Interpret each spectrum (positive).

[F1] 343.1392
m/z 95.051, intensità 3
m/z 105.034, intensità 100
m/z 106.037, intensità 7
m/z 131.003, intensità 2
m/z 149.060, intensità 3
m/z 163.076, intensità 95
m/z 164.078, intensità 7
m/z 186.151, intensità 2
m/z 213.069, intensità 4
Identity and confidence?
Best ion formula, uncertain: C16H23O8+. Estimated probability 0.65. It comes off at 2.8 min.
Peak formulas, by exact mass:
- 105.034: C7H5O+
- 163.076: C10H11O2+
Possible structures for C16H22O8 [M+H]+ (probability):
- O=C(OCCCOC1OC(CO)C(O)C(O)C1O)c1ccccc1 (in silico), p=10%
- something else, p=90%

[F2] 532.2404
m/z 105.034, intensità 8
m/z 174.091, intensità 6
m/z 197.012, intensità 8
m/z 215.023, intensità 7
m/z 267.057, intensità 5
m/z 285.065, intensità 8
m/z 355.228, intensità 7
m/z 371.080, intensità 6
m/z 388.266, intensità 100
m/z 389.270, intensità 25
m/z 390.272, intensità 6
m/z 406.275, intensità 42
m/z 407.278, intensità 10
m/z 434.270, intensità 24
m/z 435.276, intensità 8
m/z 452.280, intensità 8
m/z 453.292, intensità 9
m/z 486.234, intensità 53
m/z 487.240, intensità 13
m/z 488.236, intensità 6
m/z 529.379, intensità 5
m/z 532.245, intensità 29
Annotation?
C28H38NO7S+; most likely C28H37NO7S as [M+H]+. No structure assigned. Estimated probability 0.86. It comes off at 4.4 min.
Peak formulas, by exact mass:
- 105.034: C7H5O+
- 174.091: C11H12NO+
- 197.012: C5H9O6S+
- 215.023: C5H11O7S+
- 406.275: C27H36NO2+
- 434.270: C28H36NO3+ (H2O4S lost)
- 452.280: C28H38NO4+ (SO3 lost)
- 486.234: C27H36NO5S+ (CH2O2 lost)
Possible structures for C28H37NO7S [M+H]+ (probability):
- CC(C)(OS(=O)(=O)O)C1CCC2(C(=O)O)C(CCC3(C)C2CCC2Cc4c([nH]c5ccccc45)C23C)O1 (in silico), p=13%
- something else, p=87%

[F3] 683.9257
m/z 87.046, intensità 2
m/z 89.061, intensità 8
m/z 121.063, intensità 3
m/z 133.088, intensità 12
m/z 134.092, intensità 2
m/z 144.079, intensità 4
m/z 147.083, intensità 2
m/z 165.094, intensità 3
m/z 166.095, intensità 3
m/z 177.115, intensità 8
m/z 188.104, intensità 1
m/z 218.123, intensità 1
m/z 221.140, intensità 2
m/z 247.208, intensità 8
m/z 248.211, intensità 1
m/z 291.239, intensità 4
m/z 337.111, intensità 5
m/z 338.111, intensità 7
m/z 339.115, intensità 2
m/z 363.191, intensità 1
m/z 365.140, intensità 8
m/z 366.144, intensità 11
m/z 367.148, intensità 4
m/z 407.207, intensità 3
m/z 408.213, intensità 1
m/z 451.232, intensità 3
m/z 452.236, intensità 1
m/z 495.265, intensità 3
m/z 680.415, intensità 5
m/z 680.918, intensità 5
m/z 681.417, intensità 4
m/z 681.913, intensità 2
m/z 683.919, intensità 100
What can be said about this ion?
Low-mass fragments fit 89.061 C4H9O2+, 87.046 C4H7O2+. Often a marker: 89.061 (polyethylene glycol unit); isomers are possible. It comes off at 7.0 min.

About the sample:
Sample origin: Homo sapiens
Acquired on: maXis
Preparation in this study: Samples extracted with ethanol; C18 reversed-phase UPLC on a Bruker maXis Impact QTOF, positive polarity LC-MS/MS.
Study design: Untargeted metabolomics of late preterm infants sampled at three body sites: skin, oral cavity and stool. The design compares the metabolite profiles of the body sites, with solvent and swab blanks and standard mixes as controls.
Material: feces
Method: C18 RP-UPLC maXis Impact positive mode
Clinical group: healthy late preterm infant
